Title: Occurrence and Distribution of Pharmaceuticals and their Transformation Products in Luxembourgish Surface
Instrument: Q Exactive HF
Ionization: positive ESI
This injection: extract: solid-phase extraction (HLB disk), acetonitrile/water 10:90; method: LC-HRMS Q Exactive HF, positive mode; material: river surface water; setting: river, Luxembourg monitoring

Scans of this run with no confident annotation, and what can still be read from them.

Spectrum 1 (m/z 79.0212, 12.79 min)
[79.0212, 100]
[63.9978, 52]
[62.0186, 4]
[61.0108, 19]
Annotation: [M+H]+ of C2H6OS: Dimethyl sulfoxide, C[S+](C)[O-]. (p = 0.90).
Fragment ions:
- m/z 61.0108 C2H5S+ (H2O lost)
- m/z 79.0212 precursor
Possible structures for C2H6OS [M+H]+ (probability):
- Dimethyl sulfoxide, C[S+](C)[O-] 90%
- none of these 10%

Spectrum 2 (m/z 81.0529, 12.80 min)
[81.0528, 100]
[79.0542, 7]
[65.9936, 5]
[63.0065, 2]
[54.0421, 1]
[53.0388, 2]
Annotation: Best ion formula, uncertain: C5H6N+. What was isolated is the M+1 isotope of that ion.

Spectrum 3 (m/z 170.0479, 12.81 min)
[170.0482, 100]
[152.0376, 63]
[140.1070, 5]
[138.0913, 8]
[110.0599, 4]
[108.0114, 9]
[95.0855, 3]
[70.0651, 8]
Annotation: Likely 2-(2-hydroxyethylamino)ethanesulfonic acid, O=S(=O)(O)CCNCCO (C4H11NO4S, [M+H]+). Likely class: Organic sulfonic acids and derivatives. (p = 0.74).
Fragment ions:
- m/z 70.0651 C4H8N+ (H4O4S lost)
- m/z 108.0114 C2H6NO2S+ (C2H6O2 lost)
- m/z 152.0376 C4H10NO3S+ (H2O lost)
- m/z 170.0482 precursor
Possible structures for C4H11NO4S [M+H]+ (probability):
- 2-(2-hydroxyethylamino)ethanesulfonic acid, O=S(=O)(O)CCNCCO 74%
- none of these 26%

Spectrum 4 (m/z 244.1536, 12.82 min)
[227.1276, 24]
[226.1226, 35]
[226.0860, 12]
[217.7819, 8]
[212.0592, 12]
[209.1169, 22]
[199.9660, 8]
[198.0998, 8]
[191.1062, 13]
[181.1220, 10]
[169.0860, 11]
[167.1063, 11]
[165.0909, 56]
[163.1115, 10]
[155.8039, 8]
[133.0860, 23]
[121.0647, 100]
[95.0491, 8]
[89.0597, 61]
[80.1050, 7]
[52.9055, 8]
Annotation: Likely 2-[2-(2-phenoxyethoxy)ethoxy]ethanol, OCCOCCOCCOc1ccccc1 (C12H18O4, [M+NH4]+). Likely class: Phenol ethers. (p = 0.72).
Fragment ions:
- m/z 89.0597 C4H9O2+ (piece *CCOCCO)
- m/z 95.0491 C6H7O+ (piece *Oc1ccccc1)
- m/z 121.0647 C8H9O+ (piece *CCOc1ccccc1)
- m/z 133.0860 C6H13O3+ (piece *CCOCCOCCO)
- m/z 163.1115 C11H15O+ (CH7NO3 lost)
- m/z 165.0909 C10H13O2+ (piece *CCOCCOc1ccccc1)
- m/z 167.1063 C10H15O2+ (piece *CCOCCOc1ccccc1)
- m/z 169.0860 C9H13O3+ (C3H9NO lost)
- m/z 181.1220 C11H17O2+ (CH5NO2 lost)
- m/z 191.1062 C12H15O2+ (2 H2O + NH3 lost)
- m/z 209.1169 C12H17O3+ (H2O + NH3 lost)
- m/z 227.1276 C12H19O4+ (NH3 lost)
Possible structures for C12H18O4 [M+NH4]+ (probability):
- 2-[2-(2-phenoxyethoxy)ethoxy]ethanol, OCCOCCOCCOc1ccccc1 72%
- none of these 28%

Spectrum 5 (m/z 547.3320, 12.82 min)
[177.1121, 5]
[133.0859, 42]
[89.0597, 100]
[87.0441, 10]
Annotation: Likely dodecaethylene glycol, OCCOCCOCCOCCOCCOCCOCCOCCOCCOCCOCCOCCO (C24H50O13, [M+H]+). Likely class: Organooxygen compounds. (p = 0.84).
Fragment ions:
- m/z 87.0441 C4H7O2+
- m/z 89.0597 C4H9O2+ (piece *CCOCCO)
- m/z 133.0859 C6H13O3+ (piece *CCOCCOCCO)
- m/z 177.1121 C8H17O4+ (piece *CCOCCOCCOCCO)
Possible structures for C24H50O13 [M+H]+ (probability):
- dodecaethylene glycol, OCCOCCOCCOCCOCCOCCOCCOCCOCCOCCOCCOCCO 84%
- none of these 16%

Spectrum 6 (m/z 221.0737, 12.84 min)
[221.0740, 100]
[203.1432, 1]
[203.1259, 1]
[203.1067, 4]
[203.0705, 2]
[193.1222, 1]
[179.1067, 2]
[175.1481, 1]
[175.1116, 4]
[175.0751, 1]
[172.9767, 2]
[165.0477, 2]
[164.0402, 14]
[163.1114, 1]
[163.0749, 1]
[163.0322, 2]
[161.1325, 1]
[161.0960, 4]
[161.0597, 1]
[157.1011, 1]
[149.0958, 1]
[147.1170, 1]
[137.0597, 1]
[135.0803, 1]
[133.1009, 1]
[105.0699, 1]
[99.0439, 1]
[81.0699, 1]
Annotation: Best ion formula, uncertain: C11H13N2OS+. This spectrum alone may not be enough to confirm it. (p = 0.62).
Fragment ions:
- m/z 81.0699 C6H9+
- m/z 105.0699 C8H9+
- m/z 133.1009 C10H13+ (CN2OS lost)
- m/z 135.0803 C9H11O+ (C2H2N2S lost)
- m/z 149.0958 C10H13O+ (CN2S lost)
- m/z 161.0960 C11H13O+ (N2S lost)
- m/z 163.0322 C8H7N2S+ (C3H6O lost)
- m/z 164.0402 C8H8N2S+•
- m/z 165.0477 C8H9N2S+ (C3H4O lost)
- m/z 221.0740 precursor

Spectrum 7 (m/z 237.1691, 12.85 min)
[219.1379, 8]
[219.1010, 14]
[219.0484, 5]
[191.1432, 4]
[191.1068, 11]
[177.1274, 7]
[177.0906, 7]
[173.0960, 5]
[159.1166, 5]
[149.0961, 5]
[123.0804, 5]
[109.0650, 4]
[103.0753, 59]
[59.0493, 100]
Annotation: Likely formula C11H24O5 ([M+H]+, ion C11H25O5+). Likely class: Organooxygen compounds. This scan alone may not settle the call. (p = 0.87).
Fragment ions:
- m/z 59.0493 C3H7O+
- m/z 103.0753 C5H11O2+
- m/z 109.0650 C7H9O+
- m/z 123.0804 C8H11O+
- m/z 149.0961 C10H13O+ (CH12O4 lost)

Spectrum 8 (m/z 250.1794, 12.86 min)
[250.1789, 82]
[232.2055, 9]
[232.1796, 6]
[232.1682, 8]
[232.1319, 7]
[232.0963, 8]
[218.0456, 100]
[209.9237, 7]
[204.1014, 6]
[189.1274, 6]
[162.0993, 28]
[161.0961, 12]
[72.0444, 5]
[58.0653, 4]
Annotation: Best ion formula, uncertain: C15H24NO2+. This scan alone may not settle the call.

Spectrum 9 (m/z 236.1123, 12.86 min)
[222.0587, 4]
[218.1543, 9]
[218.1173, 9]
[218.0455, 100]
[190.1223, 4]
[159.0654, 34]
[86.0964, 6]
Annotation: Best ion formula, uncertain: C9H18NO6+. This spectrum alone may not be enough to confirm it.

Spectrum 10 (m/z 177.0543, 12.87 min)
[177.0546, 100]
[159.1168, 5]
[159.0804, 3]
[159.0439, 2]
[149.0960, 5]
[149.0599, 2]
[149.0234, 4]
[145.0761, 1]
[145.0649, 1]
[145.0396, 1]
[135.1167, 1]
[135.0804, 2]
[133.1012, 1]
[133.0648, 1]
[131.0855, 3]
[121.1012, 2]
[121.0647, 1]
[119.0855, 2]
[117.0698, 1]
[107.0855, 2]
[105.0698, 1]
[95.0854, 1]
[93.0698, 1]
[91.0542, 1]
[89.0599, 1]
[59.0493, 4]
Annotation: Best ion formula, uncertain: C10H9O3+. This spectrum alone may not be enough to confirm it.

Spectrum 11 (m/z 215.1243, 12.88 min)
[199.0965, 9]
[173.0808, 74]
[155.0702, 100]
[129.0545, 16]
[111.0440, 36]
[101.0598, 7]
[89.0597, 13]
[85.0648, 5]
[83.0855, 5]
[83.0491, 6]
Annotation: Best ion formula, uncertain: C9H20NaO4+. This ion alone may not settle the call. Much of the strong signal is not assigned to this ion.

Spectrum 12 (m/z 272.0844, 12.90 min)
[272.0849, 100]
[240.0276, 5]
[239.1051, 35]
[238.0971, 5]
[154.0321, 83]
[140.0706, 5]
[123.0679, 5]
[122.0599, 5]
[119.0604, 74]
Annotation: Likely Cc1c(CSc2nc3ccccc3[nH]2)[nH]ccc1=O (C14H13N3OS, [M+H]+). Likely class: Benzimidazoles. (p = 0.72).
Fragment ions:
- m/z 119.0604 C7H7N2+ (piece *c1nc2ccccc2[nH]1)
- m/z 122.0599 C7H8NO+ (piece *Cc1[nH]ccc(=O)c1C)
- m/z 154.0321 C7H8NOS+ (piece *SCc1[nH]ccc(=O)c1C)
- m/z 238.0971 C14H12N3O+ (H2S lost)
- m/z 239.1051 C14H13N3O+•
- m/z 272.0849 precursor
Possible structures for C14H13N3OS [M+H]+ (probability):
- Cc1c(CSc2nc3ccccc3[nH]2)[nH]ccc1=O 72%
- none of these 28%

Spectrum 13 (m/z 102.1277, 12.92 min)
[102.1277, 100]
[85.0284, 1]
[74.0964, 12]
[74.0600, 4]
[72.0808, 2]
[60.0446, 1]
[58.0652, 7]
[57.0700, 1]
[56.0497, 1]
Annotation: Likely Triethylamine, CCN(CC)CC (C6H15N, [M+H]+). Likely class: Organonitrogen compounds. (p = 0.75).
Fragment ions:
- m/z 57.0700 C4H9+ (C2H7N lost)
- m/z 58.0652 C3H8N+ (C3H8 lost)
- m/z 72.0808 C4H10N+ (C2H6 lost)
- m/z 74.0964 C4H12N+ (C2H4 lost)
- m/z 102.1277 precursor
Possible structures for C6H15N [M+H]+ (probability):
- Triethylamine, CCN(CC)CC 75%
- none of these 25%

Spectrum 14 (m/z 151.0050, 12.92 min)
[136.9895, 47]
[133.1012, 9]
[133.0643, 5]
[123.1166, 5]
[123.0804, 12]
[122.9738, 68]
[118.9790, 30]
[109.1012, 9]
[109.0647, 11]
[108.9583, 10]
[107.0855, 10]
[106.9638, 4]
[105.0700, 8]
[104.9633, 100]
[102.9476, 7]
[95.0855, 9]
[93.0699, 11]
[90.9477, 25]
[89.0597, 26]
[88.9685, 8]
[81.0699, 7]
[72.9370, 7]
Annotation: Likely inorganic or metal-containing ion. (p = 0.80)

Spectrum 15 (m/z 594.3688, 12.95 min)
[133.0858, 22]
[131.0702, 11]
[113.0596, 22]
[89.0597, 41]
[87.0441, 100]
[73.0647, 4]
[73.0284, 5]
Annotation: Likely formula C25H52O14 ([M+NH4]+, ion C25H56NO14+). (p = 0.71).
Fragment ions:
- m/z 73.0284 C3H5O2+
- m/z 73.0647 C4H9O+
- m/z 87.0441 C4H7O2+
- m/z 89.0597 C4H9O2+
- m/z 113.0596 C6H9O2+
- m/z 131.0702 C6H11O3+
- m/z 133.0858 C6H13O3+
Possible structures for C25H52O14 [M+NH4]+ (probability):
- COC(O)COCCOCCOCCOCCOCCOCCOCCOCCOCCOCCOCCO 16%
- OCCOCCOCCOCCOCCOCCOCCOCC(O)COCCOCCOCCOCCO (in silico) 3%
- none of these 81%

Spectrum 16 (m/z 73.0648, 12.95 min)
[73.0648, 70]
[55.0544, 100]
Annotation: Likely formula C4H8O ([M+H]+, ion C4H9O+). Likely class: Organooxygen compounds. (p = 0.95).
Fragment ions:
- m/z 55.0544 C4H7+ (H2O lost)
- m/z 73.0648 precursor
Possible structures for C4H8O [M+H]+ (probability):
- Butanone, CCC(C)=O 47%
- 2-methylpropanal, CC(C)C=O 11%
- none of these 42%

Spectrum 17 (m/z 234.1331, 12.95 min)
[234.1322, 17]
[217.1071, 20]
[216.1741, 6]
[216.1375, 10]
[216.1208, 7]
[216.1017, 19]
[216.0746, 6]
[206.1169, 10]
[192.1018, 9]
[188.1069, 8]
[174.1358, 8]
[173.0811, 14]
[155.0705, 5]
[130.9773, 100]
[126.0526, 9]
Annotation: Best ion formula, uncertain: C10H20NO5+. This ion alone may not settle the call.

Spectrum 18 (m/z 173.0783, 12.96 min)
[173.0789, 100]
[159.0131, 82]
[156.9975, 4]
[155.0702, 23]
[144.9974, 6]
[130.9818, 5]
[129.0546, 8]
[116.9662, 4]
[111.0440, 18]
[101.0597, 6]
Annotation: Best ion formula, uncertain: C6H14NaO4+. This spectrum alone may not be enough to confirm it.

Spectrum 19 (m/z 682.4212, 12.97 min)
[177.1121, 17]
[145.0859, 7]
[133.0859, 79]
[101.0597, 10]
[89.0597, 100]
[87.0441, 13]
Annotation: Likely formula C29H60O16 ([M+NH4]+, ion C29H64NO16+). (p = 0.79).
Fragment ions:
- m/z 87.0441 C4H7O2+
- m/z 89.0597 C4H9O2+
- m/z 101.0597 C5H9O2+
- m/z 133.0859 C6H13O3+
- m/z 145.0859 C7H13O3+
- m/z 177.1121 C8H17O4+
Possible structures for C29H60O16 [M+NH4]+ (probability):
- OCCOCCOCCOCCOCCOCCOCCOCC(O)COCCOCCOCCOCCOCCOCCO (in silico) 9%
- COC(O)COCCOCCOCCOCCOCCOCCOCCOCCOCCOCCOCCOCCOCCO 5%
- OCCOCCOCCOCCOCCOCCOCC(O)CC(O)COCCOCCOCCOCCOCCOCCO (in silico) 3%
- none of these 83%
